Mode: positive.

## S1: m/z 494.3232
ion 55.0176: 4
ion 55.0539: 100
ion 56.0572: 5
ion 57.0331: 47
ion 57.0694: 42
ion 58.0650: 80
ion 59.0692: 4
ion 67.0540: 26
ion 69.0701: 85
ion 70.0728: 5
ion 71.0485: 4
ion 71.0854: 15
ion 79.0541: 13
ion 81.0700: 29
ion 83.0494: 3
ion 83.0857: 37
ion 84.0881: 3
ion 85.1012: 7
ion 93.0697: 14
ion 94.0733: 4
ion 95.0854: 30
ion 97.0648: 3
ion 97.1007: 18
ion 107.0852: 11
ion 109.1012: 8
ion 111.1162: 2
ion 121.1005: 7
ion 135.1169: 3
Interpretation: A weak lead: LPE 19:1, C24H48NO7P, [M+H]+. Retention 664 s.
Peak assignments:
55.0176 = C3H3O+
55.0539 = C4H7+
57.0331 = C3H5O+
57.0694 = C4H9+
58.0650 = C3H8N+
67.0540 = C5H7+
69.0701 = C5H9+
71.0485 = C4H7O+
71.0854 = C5H11+
79.0541 = C6H7+
81.0700 = C6H9+
83.0857 = C6H11+
85.1012 = C6H13+
93.0697 = C7H9+
95.0854 = C7H11+
97.1007 = C7H13+
107.0852 = C8H11+
109.1012 = C8H13+
121.1005 = C9H13+

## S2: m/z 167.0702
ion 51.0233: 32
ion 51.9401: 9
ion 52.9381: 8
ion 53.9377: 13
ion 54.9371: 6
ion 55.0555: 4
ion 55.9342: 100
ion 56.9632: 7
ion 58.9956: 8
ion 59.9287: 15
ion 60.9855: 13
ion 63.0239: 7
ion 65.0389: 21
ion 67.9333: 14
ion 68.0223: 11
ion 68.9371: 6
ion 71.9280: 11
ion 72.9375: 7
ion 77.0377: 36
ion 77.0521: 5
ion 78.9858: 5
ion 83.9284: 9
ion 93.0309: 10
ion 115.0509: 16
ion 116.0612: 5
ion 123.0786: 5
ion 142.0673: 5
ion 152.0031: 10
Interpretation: Likely formula C9H10O3 ([M+H]+, ion C9H11O3+). Some main peaks are unassigned, so the spectrum may be mixed. Retention 578 s.

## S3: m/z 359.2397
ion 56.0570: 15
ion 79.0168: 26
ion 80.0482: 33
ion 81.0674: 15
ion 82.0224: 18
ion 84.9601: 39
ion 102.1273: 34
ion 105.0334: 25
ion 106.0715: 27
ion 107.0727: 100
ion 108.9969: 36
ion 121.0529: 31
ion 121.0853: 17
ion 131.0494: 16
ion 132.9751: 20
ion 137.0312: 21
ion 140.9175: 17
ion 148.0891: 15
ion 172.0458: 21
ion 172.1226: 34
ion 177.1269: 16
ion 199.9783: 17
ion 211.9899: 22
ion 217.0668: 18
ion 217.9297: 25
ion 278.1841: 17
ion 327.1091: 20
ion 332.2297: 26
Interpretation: By mass alone: 121.0853 C5H13O3+, 102.1273 C6H16N+. No confident formula. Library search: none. Retention 596 s.

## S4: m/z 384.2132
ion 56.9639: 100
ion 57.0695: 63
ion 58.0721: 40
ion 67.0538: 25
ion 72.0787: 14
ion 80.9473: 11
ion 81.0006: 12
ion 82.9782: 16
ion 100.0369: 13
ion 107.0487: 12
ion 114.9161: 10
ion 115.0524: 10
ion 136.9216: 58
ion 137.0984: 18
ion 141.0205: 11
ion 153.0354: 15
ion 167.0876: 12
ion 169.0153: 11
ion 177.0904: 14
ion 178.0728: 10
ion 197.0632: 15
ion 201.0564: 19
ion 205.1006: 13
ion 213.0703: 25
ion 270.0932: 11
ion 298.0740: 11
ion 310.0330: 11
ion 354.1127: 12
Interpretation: Ion formula probably C21H31NNaO4+. Another ion of the same compound would help confirm this. Some main peaks are unassigned, so the spectrum may be mixed. Retention 625 s.

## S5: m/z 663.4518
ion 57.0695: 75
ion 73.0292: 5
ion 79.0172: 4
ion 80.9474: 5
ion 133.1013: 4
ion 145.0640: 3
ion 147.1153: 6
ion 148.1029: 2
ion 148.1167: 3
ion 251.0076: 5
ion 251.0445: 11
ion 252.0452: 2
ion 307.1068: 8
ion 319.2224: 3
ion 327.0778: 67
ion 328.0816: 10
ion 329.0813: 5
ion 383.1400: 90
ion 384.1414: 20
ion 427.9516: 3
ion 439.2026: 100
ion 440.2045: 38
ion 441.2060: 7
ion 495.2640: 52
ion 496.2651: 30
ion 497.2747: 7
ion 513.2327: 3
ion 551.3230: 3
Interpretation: Likely Tris(2,4-di-tert-butylphenyl)phosphate, CC(C)(C)c1ccc(OP(=O)(Oc2ccc(C(C)(C)C)cc2C(C)(C)C)Oc2ccc(C(C)(C)C)cc2C(C)(C)C)c(C(C)(C)C)c1 or a close isomer (C42H63O4P, [M+H]+). Retention 662 s.
Peak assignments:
57.0695 = C4H9+
327.0778 = C18H16O4P+
383.1400 = C22H24O4P+
439.2026 = C26H32O4P+
495.2640 = C30H40O4P+ (loss of C12H24)
Ranked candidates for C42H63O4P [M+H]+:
Tris(2,4-di-tert-butylphenyl)phosphate, CC(C)(C)c1ccc(OP(=O)(Oc2ccc(C(C)(C)C)cc2C(C)(C)C)Oc2ccc(C(C)(C)C)cc2C(C)(C)C)c(C(C)(C)C)c1, p=0.40
tris(3,5-ditert-butylphenyl) phosphate, CC(C)(C)c1cc(OP(=O)(Oc2cc(C(C)(C)C)cc(C(C)(C)C)c2)Oc2cc(C(C)(C)C)cc(C(C)(C)C)c2)cc(C(C)(C)C)c1, p=0.03
not listed, p=0.57

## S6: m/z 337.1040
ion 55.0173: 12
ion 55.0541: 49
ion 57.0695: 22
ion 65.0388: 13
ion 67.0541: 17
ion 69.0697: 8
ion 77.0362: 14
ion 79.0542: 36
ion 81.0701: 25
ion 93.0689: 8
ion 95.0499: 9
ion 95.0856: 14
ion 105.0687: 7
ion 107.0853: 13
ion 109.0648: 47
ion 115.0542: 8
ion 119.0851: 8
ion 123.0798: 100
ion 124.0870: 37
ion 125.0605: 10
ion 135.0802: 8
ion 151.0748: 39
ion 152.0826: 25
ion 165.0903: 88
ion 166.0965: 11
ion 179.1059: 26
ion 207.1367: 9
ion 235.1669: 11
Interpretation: By mass alone: 135.0802 C9H11O+, 119.0851 C9H11+, 115.0542 C9H7+, 109.0648 C7H9O+, 107.0853 C8H11+, 95.0856 C7H11+, 81.0701 C6H9+, 79.0542 C6H7+, 69.0697 C5H9+, 67.0541 C5H7+, 65.0388 C5H5+, 57.0695 C4H9+, 55.0541 C4H7+, 55.0173 C3H3O+. No confident formula. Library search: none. Retention 608 s.

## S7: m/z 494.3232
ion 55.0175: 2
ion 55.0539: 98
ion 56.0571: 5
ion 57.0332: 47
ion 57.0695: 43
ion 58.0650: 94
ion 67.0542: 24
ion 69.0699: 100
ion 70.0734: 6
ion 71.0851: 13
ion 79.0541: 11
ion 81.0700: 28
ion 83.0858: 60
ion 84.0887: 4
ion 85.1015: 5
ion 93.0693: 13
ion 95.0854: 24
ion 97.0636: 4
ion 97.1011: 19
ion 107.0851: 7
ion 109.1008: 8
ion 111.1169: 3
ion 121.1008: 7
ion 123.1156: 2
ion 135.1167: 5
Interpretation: A weak lead: LPE 19:1, C24H48NO7P, [M+H]+. Retention 667 s.
Peak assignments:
55.0539 = C4H7+
57.0332 = C3H5O+
57.0695 = C4H9+
58.0650 = C3H8N+
67.0542 = C5H7+
69.0699 = C5H9+
71.0851 = C5H11+
79.0541 = C6H7+
81.0700 = C6H9+
83.0858 = C6H11+
85.1015 = C6H13+
93.0693 = C7H9+
95.0854 = C7H11+
97.1011 = C7H13+
107.0851 = C8H11+
109.1008 = C8H13+
121.1008 = C9H13+
135.1167 = C10H15+

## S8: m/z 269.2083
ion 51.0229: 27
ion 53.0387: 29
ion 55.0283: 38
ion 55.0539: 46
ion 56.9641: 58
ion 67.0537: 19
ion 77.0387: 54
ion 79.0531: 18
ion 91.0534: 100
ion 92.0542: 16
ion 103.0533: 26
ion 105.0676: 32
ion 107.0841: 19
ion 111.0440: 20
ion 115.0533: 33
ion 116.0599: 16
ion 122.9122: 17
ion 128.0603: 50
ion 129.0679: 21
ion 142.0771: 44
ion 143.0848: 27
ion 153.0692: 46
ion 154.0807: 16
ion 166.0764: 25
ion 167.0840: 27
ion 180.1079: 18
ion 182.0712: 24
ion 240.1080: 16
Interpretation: By mass alone: 67.0537 C5H7+, 55.0539 C4H7+, 55.0283 C2H3N2+, 53.0387 C4H5+, 51.0229 C4H3+. No confident formula. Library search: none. Retention 677 s.

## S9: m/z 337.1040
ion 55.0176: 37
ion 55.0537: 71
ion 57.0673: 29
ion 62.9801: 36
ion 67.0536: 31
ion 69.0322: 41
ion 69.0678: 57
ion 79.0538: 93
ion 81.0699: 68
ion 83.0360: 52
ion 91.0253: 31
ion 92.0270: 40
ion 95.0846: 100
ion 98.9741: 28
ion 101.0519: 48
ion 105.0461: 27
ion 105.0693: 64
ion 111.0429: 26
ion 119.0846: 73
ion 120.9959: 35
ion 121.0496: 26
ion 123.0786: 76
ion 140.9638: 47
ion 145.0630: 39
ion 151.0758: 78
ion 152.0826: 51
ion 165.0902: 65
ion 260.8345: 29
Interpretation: Ion formula probably C18H18NaO5+. The call may need more than this one scan. Retention 611 s.
Peak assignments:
55.0176 = C3H3O+
55.0537 = C4H7+
67.0536 = C5H7+
79.0538 = C6H7+
81.0699 = C6H9+
95.0846 = C7H11+
105.0693 = C8H9+
111.0429 = C6H7O2+
119.0846 = C9H11+
121.0496 = C4H9O4+
123.0786 = C6H12NaO+
145.0630 = C8H10NaO+ (loss of C10H8O4)
151.0758 = C9H11O2+ (loss of C9H7NaO3)
152.0826 = C9H12O2+•
165.0902 = C10H13O2+ (loss of C8H5NaO3)

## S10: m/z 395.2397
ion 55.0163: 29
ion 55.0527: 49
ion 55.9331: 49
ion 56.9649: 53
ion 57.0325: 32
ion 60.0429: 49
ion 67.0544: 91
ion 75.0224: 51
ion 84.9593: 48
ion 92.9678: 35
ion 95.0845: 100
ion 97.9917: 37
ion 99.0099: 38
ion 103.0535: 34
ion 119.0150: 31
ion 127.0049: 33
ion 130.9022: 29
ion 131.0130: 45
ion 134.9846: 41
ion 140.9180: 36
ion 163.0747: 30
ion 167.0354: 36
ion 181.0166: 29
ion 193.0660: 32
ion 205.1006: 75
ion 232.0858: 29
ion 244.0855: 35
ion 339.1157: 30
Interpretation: Ion formula probably C20H36NaO6+. Some main peaks are unassigned, so the spectrum may be mixed. Retention 692 s.

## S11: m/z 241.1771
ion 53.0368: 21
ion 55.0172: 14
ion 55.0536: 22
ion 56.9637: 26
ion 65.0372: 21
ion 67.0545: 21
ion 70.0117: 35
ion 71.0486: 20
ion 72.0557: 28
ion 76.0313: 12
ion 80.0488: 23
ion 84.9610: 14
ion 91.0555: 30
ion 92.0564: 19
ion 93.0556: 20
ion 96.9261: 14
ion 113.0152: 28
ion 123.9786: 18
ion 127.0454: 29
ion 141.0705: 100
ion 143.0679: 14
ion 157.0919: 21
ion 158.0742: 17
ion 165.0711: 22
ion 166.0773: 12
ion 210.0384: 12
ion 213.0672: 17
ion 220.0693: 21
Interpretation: By mass alone: 72.0557 C2H6N3+. No confident formula. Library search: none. Retention 603 s.

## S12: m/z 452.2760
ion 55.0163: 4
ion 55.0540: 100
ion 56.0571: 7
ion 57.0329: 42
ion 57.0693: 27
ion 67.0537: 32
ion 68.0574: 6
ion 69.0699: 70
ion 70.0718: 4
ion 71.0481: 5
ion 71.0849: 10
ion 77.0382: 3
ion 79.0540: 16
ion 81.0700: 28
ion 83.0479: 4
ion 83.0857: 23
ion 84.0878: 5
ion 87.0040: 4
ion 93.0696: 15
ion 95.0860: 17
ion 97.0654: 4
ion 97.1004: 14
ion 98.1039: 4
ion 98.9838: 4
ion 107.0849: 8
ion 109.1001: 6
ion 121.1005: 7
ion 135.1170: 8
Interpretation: Ion formula probably C21H43NO7P+. Retention 581 s.
Peak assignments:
55.0540 = C4H7+
57.0329 = C3H5O+
57.0693 = C4H9+
67.0537 = C5H7+
69.0699 = C5H9+
71.0481 = C4H7O+
71.0849 = C5H11+
79.0540 = C6H7+
81.0700 = C6H9+
83.0857 = C6H11+
93.0696 = C7H9+
95.0860 = C7H11+
97.1004 = C7H13+
98.9838 = H4O4P+
107.0849 = C8H11+
109.1001 = C8H13+
121.1005 = C9H13+
135.1170 = C10H15+

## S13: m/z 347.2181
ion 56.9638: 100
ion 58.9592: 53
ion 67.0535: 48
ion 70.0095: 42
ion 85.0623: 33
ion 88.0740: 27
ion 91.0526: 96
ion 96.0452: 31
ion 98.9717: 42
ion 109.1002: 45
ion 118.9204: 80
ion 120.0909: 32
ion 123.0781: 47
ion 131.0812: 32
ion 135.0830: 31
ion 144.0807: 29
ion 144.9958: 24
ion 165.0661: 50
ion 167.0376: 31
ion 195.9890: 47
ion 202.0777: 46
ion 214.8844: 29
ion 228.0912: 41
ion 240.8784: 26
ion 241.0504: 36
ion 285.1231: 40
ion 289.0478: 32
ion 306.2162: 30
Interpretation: By mass alone: 144.0807 C10H10N+, 131.0812 C5H11N2O2+, 67.0535 C5H7+. No confident formula. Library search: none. Retention 652 s.

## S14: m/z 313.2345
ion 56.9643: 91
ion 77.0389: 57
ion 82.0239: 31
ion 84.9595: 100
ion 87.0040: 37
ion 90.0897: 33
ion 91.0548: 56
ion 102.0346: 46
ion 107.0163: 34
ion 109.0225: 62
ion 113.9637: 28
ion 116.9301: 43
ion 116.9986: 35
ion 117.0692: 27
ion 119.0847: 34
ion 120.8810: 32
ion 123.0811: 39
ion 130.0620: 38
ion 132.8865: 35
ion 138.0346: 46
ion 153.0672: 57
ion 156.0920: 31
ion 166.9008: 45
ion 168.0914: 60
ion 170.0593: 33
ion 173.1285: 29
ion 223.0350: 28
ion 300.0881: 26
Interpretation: By mass alone: 91.0548 C7H7+, 77.0389 C6H5+. Often a marker: 91.0548 (benzyl or tropylium); isomers are possible. No confident formula. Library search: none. Retention 676 s.

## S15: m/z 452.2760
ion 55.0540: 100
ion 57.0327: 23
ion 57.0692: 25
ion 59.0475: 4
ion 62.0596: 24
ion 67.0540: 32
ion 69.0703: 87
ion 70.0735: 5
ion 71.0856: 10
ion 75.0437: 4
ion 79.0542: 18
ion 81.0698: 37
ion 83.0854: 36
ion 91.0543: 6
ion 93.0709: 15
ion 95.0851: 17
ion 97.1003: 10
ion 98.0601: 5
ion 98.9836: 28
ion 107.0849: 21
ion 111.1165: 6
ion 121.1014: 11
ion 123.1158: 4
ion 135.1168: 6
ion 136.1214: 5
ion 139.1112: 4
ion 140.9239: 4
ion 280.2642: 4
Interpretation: Likely formula C21H42NO7P ([M+H]+, ion C21H43NO7P+). Retention 593 s.
Peak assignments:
55.0540 = C4H7+
57.0327 = C3H5O+
57.0692 = C4H9+
62.0596 = C2H8NO+
67.0540 = C5H7+
69.0703 = C5H9+
71.0856 = C5H11+
75.0437 = C3H7O2+
79.0542 = C6H7+
81.0698 = C6H9+
83.0854 = C6H11+
91.0543 = C7H7+
95.0851 = C7H11+
97.1003 = C7H13+
98.0601 = C5H8NO+
98.9836 = H4O4P+
107.0849 = C8H11+
111.1165 = C8H15+
121.1014 = C9H13+
123.1158 = C9H15+
135.1168 = C10H15+
280.2642 = C18H34NO+ (loss of C3H9O6P)

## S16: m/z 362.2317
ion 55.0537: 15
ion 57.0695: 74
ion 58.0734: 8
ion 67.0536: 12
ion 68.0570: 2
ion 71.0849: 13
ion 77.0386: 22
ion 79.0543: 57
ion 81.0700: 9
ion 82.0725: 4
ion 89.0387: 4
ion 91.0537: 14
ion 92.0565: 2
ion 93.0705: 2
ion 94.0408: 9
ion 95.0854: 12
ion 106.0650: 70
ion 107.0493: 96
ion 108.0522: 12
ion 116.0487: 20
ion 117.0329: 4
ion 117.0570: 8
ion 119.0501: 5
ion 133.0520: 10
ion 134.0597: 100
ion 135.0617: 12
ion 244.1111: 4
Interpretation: Ion formula probably C21H32NO4+. This scan alone may not settle the call. Retention 621 s.
Peak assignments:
55.0537 = C4H7+
57.0695 = C4H9+
67.0536 = C5H7+
71.0849 = C5H11+
77.0386 = C6H5+
79.0543 = C6H7+
81.0700 = C6H9+
91.0537 = C7H7+
95.0854 = C7H11+
106.0650 = C7H8N+
107.0493 = C7H7O+
116.0487 = C8H6N+
134.0597 = C8H8NO+

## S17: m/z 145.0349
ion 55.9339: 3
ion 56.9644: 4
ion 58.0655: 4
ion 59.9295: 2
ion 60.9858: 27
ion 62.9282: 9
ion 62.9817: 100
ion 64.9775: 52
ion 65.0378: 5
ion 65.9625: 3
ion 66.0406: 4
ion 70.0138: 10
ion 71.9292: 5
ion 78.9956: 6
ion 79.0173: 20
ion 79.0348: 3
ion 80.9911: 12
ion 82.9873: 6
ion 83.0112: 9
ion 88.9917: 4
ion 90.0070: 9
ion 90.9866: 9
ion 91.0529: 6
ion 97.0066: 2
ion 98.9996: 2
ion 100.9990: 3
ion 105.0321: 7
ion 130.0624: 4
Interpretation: By mass alone: 79.0173 C5H3O+, 65.0378 C5H5+. No confident formula. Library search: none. Retention 645 s.

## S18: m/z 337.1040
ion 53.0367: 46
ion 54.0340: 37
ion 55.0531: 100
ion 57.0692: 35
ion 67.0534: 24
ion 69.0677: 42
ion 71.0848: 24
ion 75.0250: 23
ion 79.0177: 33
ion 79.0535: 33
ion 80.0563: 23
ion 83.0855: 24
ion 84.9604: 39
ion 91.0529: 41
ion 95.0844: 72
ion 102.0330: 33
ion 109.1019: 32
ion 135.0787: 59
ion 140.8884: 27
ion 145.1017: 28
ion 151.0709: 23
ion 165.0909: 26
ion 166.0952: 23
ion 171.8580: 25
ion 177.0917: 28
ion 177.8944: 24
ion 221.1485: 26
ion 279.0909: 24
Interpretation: Ion formula probably C18H18NaO5+. Retention 614 s.

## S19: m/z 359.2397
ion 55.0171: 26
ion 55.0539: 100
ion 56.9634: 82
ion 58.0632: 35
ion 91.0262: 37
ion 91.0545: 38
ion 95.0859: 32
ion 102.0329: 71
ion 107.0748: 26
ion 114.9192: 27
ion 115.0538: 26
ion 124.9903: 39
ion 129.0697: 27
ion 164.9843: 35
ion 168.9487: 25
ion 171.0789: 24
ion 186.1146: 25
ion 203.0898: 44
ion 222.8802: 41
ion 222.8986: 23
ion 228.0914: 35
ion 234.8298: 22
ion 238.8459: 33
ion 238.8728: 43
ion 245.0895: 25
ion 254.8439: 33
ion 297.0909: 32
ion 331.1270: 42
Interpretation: By mass alone: 129.0697 C10H9+, 115.0538 C9H7+, 102.0329 C7H4N+, 95.0859 C7H11+, 91.0545 C7H7+, 55.0539 C4H7+, 55.0171 C3H3O+. Often a marker: 91.0545 (benzyl or tropylium); isomers are possible. No confident formula. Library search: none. Retention 599 s.

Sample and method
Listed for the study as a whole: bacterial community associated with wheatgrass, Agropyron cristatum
MS platform: Agilent iFunnel 6550 Q-ToF LC/MS System
Study design: Time-course study of the metabolic stability of control and wheatgrass-associated mixed microbial cultures.
Material: mixed microbial culture
Project: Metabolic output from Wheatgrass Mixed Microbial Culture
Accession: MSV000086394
